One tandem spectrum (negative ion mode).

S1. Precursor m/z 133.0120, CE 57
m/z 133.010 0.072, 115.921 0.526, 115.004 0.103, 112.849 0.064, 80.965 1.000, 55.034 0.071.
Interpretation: Likely inorganic or metal-containing ion. This scan alone may not settle the call. Estimated probability 0.78. Retention time: 176 s.

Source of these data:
Organism or sample type: Homo sapiens; Rickettsia parkeri
Acquired on: Thermo Q Exactive HF hybrid Orbitrap
Treatment: Rickettsia parkeri infection
Time: 4 days
Strain: A549
Material: A549 cells
Sample: genotype: Rickettsia parkeri & human
Title: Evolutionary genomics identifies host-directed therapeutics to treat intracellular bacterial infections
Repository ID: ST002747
